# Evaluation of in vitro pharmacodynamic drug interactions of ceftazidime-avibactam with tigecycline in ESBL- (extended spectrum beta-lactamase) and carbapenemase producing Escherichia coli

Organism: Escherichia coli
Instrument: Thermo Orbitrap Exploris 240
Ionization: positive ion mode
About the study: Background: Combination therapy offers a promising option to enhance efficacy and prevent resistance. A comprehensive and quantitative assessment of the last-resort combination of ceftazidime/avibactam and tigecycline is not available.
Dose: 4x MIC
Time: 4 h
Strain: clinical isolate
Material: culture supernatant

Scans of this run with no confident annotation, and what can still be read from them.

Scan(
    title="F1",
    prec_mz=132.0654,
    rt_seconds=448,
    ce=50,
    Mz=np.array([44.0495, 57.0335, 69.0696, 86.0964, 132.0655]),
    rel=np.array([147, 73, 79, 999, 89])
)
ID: The ion is C5H10NO3+. Much of the strong signal is not assigned to this ion. The spectrum may be mixed.

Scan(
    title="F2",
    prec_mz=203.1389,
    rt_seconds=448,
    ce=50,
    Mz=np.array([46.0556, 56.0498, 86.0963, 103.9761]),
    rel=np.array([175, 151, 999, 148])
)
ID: Likely formula C9H18N2O3 ([M+H]+, ion C9H19N2O3+). Class: Carboxylic acids and derivatives.
Chance of each structure for C9H18N2O3 [M+H]+: Leu-ala, CC(C)CC(N)C(=O)NC(C)C(=O)O, p=0.30; Ala-Leu, CC(C)CC(NC(=O)C(C)N)C(=O)O, p=0.04; Ala-Ile, CCC(C)C(NC(=O)C(C)N)C(=O)O, p=0.03; not listed, p=0.63
Fragment ions: m/z 56.0498 C3H6N+; m/z 86.0963 C5H12N+

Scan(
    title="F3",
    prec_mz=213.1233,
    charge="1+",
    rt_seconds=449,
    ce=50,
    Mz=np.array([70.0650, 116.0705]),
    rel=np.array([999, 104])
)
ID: [M+H]+ of C10H16N2O3; a weak lead is Pro-Pro, O=C(O)C1CCCN1C(=O)C1CCCN1 or something close to it. Class: Carboxylic acids and derivatives.
Chance of each structure for C10H16N2O3 [M+H]+: Pro-Pro, O=C(O)C1CCCN1C(=O)C1CCCN1, p=0.60; not listed, p=0.40
Fragment ions: m/z 70.0650 C4H8N+; m/z 116.0705 C5H10NO2+ (C5H7NO lost)

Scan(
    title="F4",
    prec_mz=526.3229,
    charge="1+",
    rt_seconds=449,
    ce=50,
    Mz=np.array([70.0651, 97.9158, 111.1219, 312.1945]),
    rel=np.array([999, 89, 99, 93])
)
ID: Likely formula C25H43N5O7 ([M+H]+, ion C25H44N5O7+). Class: Polypeptides. This scan alone may not settle the call.
Fragment ions: m/z 70.0651 C4H8N+

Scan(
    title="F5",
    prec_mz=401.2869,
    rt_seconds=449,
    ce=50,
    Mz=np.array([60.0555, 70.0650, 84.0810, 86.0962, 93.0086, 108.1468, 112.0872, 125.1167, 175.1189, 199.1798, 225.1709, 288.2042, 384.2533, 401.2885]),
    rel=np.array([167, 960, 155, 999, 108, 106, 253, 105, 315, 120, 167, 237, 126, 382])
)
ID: [M+H]+ of C18H36N6O4; a weak lead is Arg-Ile-Ile, CCC(C)C(NC(=O)C(NC(=O)C(N)CCCN=C(N)N)C(C)CC)C(=O)O or something close to it. Class: Polypeptides.
Chance of each structure for C18H36N6O4 [M+H]+: Arg-Ile-Ile, CCC(C)C(NC(=O)C(NC(=O)C(N)CCCN=C(N)N)C(C)CC)C(=O)O, p=0.10; Arg-Leu-Leu, CC(C)CC(NC(=O)C(CC(C)C)NC(=O)C(N)CCCN=C(N)N)C(=O)O, p=0.05; Arg-Leu-Ile, CCC(C)C(NC(=O)C(CC(C)C)NC(=O)C(N)CCCN=C(N)N)C(=O)O, p=0.04; not listed, p=0.81
Fragment ions: m/z 70.0650 C4H8N+; m/z 84.0810 C5H10N+; m/z 86.0962 C5H12N+; m/z 93.0086 C4HN2O+; m/z 112.0872 C5H10N3+; m/z 175.1189 C6H15N4O2+; m/z 199.1798 C11H23N2O+; m/z 225.1709 C11H21N4O+; m/z 401.2885 precursor

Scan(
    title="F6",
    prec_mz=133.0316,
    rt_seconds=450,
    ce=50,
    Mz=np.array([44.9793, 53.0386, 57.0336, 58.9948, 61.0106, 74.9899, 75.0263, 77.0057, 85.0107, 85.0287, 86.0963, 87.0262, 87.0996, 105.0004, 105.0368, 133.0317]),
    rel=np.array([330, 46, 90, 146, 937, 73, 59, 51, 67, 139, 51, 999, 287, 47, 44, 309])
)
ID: Likely formula C5H8O2S ([M+H]+, ion C5H9O2S+). The spectrum may be mixed.
Chance of each structure for C5H8O2S [M+H]+: 3-methylsulfanyloxolan-2-one, CSC1CCOC1=O, p=0.19; not listed, p=0.81
Fragment ions: m/z 44.9793 CHS+ (C4H8O2 lost); m/z 53.0386 C4H5+ (CH4O2S lost); m/z 57.0336 C3H5O+ (C2H4OS lost); m/z 58.9948 C2H3S+ (C3H6O2 lost); m/z 61.0106 C2H5S+ (C3H4O2 lost); m/z 74.9899 C2H3OS+ (C3H6O lost); m/z 75.0263 C3H7S+ (C2H2O2 lost); m/z 77.0057 C2H5OS+ (C3H4O lost); m/z 85.0107 C4H5S+ (CH4O2 lost); m/z 85.0287 C4H5O2+ (CH4S lost); m/z 87.0262 C4H7S+ (CH2O2 lost); m/z 105.0004 C3H5O2S+ (C2H4 lost); m/z 105.0368 C4H9OS+ (CO lost); m/z 133.0317 precursor

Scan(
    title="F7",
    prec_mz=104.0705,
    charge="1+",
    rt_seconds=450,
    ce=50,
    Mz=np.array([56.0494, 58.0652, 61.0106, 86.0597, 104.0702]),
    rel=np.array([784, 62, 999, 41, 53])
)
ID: Likely formula C4H9NO2 ([M+H]+, ion C4H10NO2+). Much of the strong signal is not assigned to this ion.

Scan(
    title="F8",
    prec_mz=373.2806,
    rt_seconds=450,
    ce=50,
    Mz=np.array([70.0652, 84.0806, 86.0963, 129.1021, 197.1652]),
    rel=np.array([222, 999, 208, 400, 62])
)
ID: [M+H]+ of C18H36N4O4; a weak lead is Leu-Lys-Leu, CC(C)CC(N)C(=O)NC(CCCCN)C(=O)NC(CC(C)C)C(=O)O or something close to it. Class: Polypeptides.
Fragment ions: m/z 70.0652 C4H8N+; m/z 84.0806 C5H10N+; m/z 86.0963 C5H12N+; m/z 129.1021 C6H13N2O+; m/z 197.1652 C11H21N2O+

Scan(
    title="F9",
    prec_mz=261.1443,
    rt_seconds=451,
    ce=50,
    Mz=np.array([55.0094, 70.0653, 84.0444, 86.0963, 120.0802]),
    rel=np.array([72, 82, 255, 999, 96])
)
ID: [M+H]+ of C11H20N2O5; a weak lead is Isoleucylglutamate, CCC(C)C(N)C(=O)NC(CCC(=O)O)C(=O)O or something close to it. Class: Carboxylic acids and derivatives.
Chance of each structure for C11H20N2O5 [M+H]+: Isoleucylglutamate, CCC(C)C(N)C(=O)NC(CCC(=O)O)C(=O)O, p=0.07; gamma-Glutamylleucine, CC(C)CC(NC(=O)CCC(N)C(=O)O)C(=O)O, p=0.03; not listed, p=0.90
Fragment ions: m/z 70.0653 C4H8N+; m/z 84.0444 C4H6NO+; m/z 86.0963 C5H12N+; m/z 120.0802 C8H10N+

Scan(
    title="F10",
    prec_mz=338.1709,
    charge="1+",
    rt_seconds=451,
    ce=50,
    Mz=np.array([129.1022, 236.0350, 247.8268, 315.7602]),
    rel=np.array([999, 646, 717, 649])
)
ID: Tentative composition C16H24N3O5+. This scan alone may not settle the call. Much of the strong signal is not assigned to this ion.

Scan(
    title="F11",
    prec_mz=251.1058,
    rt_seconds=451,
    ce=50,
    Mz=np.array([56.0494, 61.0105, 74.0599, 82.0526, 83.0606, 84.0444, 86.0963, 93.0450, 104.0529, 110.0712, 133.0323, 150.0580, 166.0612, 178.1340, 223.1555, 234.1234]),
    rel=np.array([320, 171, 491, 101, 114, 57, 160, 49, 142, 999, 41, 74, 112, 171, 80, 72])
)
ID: [M+H]+ of C9H18N2O4S; probably Thr-Met, CSCCC(NC(=O)C(N)C(C)O)C(=O)O or a near isomer. Class: Carboxylic acids and derivatives. The spectrum may be mixed.
Chance of each structure for C9H18N2O4S [M+H]+: Thr-Met, CSCCC(NC(=O)C(N)C(C)O)C(=O)O, p=0.73; not listed, p=0.27
Fragment ions: m/z 56.0494 C3H6N+; m/z 61.0105 C2H5S+; m/z 74.0599 C3H8NO+; m/z 83.0606 C4H7N2+; m/z 84.0444 C4H6NO+; m/z 86.0963 C5H12N+; m/z 93.0450 C5H5N2+; m/z 104.0529 C4H10NS+; m/z 133.0323 C5H9O2S+; m/z 150.0580 C5H12NO2S+

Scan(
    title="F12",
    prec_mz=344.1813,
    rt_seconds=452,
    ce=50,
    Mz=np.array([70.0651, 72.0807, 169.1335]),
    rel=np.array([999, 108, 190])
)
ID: [M+H]+ of C15H25N3O6; probably Pro-Val-Glu, CC(C)C(NC(=O)C1CCCN1)C(=O)NC(CCC(=O)O)C(=O)O or a near isomer.
Chance of each structure for C15H25N3O6 [M+H]+: Pro-Val-Glu, CC(C)C(NC(=O)C1CCCN1)C(=O)NC(CCC(=O)O)C(=O)O, p=0.73; not listed, p=0.27
Fragment ions: m/z 70.0651 C4H8N+; m/z 72.0807 C4H10N+; m/z 169.1335 C9H17N2O+

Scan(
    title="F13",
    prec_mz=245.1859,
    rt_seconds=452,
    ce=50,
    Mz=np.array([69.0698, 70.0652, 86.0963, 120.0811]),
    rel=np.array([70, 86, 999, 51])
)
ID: [M+H]+ of C12H24N2O3; a weak lead is H-Leu-Ile-OH, CCC(C)C(NC(=O)C(N)CC(C)C)C(=O)O or something close to it. Class: Carboxylic acids and derivatives.
Fragment ions: m/z 69.0698 C5H9+; m/z 70.0652 C4H8N+; m/z 86.0963 C5H12N+; m/z 120.0811 C8H10N+

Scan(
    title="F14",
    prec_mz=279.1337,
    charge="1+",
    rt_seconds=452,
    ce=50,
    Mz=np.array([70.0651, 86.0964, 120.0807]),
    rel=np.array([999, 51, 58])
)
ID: Tentative composition C14H19N2O4+. Class: Carboxylic acids and derivatives.
Chance of each structure for C14H18N2O4 [M+H]+: prolyltyrosine, O=C(O)C(Cc1ccc(O)cc1)NC(=O)C1CCCN1, p=0.44; not listed, p=0.56
Fragment ions: m/z 70.0651 C4H8N+; m/z 86.0964 C5H12N+; m/z 120.0807 C8H10N+

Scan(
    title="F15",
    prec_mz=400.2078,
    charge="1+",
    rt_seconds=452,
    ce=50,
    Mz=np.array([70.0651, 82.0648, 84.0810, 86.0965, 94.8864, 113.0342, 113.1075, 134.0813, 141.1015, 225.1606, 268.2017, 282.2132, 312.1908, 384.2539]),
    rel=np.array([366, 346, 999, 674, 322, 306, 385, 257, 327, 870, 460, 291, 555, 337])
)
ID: Tentative composition C18H30N3O7+. This ion alone may not settle the call.
Fragment ions: m/z 70.0651 C4H8N+; m/z 82.0648 C5H8N+; m/z 84.0810 C5H10N+; m/z 86.0965 C5H12N+; m/z 113.0342 C4H5N2O2+; m/z 113.1075 C6H13N2+; m/z 134.0813 C5H12NO3+; m/z 141.1015 C7H13N2O+; m/z 225.1606 C12H21N2O2+; m/z 268.2017 C14H26N3O2+; m/z 312.1908 C15H26N3O4+ (C3H4O3 lost)

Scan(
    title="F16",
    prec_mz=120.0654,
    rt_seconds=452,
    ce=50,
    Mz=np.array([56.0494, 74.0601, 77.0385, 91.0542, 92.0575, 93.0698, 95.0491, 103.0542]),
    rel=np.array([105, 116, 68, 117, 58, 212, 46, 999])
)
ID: The ion is C4H10NO3+. The spectrum may be mixed.

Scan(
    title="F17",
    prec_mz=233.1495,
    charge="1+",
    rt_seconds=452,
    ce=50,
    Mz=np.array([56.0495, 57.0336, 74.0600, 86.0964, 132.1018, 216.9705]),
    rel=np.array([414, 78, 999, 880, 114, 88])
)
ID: Likely formula C10H20N2O4 ([M+H]+, ion C10H21N2O4+). Class: Carboxylic acids and derivatives.
Chance of each structure for C10H20N2O4 [M+H]+: Threonylleucine, CC(C)CC(NC(=O)C(N)C(C)O)C(=O)O, p=0.30; Thr-Ile, CCC(C)C(NC(=O)C(N)C(C)O)C(=O)O, p=0.10; not listed, p=0.60
Fragment ions: m/z 56.0495 C3H6N+; m/z 57.0336 C3H5O+; m/z 74.0600 C3H8NO+; m/z 86.0964 C5H12N+; m/z 132.1018 C6H14NO2+

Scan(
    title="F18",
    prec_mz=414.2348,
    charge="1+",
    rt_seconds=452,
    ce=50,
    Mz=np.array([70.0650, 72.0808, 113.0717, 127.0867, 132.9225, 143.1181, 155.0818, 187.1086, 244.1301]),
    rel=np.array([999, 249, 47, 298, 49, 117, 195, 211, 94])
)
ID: [M+H]+ of C18H31N5O6; a weak lead is CC(N)C(=O)NC(C(=O)NCC(=O)N1CCCC1C(=O)NC(C)C(=O)O)C(C)C or something close to it. Class: Polypeptides.
Chance of each structure for C18H31N5O6 [M+H]+: CC(N)C(=O)NC(C(=O)NCC(=O)N1CCCC1C(=O)NC(C)C(=O)O)C(C)C, p=0.39; CC(NC(=O)C1CCCN1C(=O)CNC(=O)C(C)NC(=O)C(N)C(C)C)C(=O)O (in silico), p=0.03; not listed, p=0.58
Fragment ions: m/z 70.0650 C4H8N+; m/z 72.0808 C4H10N+; m/z 113.0717 C5H9N2O+; m/z 127.0867 C6H11N2O+; m/z 143.1181 C7H15N2O+; m/z 155.0818 C7H11N2O2+

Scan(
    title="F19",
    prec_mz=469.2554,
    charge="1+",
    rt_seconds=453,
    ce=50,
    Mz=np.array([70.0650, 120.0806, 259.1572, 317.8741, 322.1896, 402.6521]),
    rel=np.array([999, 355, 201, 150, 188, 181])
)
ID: [M+H]+ of C24H32N6O4; a weak lead is Arg-Phe-Phe, NC(N)=NCCCC(N)C(=O)NC(Cc1ccccc1)C(=O)NC(Cc1ccccc1)C(=O)O or something close to it. Class: Polypeptides.
Chance of each structure for C24H32N6O4 [M+H]+: Arg-Phe-Phe, NC(N)=NCCCC(N)C(=O)NC(Cc1ccccc1)C(=O)NC(Cc1ccccc1)C(=O)O, p=0.41; Phe-Arg-Phe, NC(N)=NCCCC(NC(=O)C(N)Cc1ccccc1)C(=O)NC(Cc1ccccc1)C(=O)O, p=0.05; not listed, p=0.54
Fragment ions: m/z 70.0650 C4H8N+; m/z 120.0806 C8H10N+; m/z 259.1572 C16H21NO2+•; m/z 322.1896 C18H22N6+•
